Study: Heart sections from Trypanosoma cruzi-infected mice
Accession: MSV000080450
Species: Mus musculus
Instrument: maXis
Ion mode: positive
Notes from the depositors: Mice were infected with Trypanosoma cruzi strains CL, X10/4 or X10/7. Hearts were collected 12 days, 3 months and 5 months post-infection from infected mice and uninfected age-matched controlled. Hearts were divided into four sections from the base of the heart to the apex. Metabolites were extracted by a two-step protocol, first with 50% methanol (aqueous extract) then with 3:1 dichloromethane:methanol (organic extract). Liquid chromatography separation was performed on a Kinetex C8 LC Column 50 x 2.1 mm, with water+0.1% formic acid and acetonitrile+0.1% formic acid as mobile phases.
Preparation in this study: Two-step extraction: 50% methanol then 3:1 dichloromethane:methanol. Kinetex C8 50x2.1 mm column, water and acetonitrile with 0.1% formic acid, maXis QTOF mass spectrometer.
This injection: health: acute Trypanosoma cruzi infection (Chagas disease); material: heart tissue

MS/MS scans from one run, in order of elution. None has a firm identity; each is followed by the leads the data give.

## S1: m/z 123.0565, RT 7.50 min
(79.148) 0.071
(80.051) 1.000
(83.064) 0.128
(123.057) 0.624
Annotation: Ion formula probably C6H7N2O+. A better scan would help confirm this. Some main peaks are unassigned, so the spectrum may be mixed.

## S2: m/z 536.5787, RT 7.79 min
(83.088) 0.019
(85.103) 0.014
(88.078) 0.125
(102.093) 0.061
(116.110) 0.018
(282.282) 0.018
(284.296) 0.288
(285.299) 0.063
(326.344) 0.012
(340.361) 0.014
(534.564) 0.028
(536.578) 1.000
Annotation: [M+H]+ of C36H73NO; a weak lead is N-octadecyloctadecanamide, CCCCCCCCCCCCCCCCCCNC(=O)CCCCCCCCCCCCCCCCC or something close to it. A better scan would help confirm this.
Peak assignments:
  m/z 284.296 C18H38NO+
  m/z 326.344 C21H44NO+
  m/z 536.578 C36H74NO+ precursor
Structure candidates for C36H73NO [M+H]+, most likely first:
  N-octadecyloctadecanamide, CCCCCCCCCCCCCCCCCCNC(=O)CCCCCCCCCCCCCCCCC, p=0.62
  16-methyl-N-(16-methylheptadecyl)heptadecanamide, CC(C)CCCCCCCCCCCCCCCNC(=O)CCCCCCCCCCCCCCC(C)C, p=0.03
  not listed, p=0.35

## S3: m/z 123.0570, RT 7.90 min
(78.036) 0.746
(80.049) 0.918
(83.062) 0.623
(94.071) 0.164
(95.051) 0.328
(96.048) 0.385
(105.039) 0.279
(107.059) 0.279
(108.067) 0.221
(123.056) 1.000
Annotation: Neutral losses: CH3NO to 78.036. Small ions: 83.062 C4H7N2+.
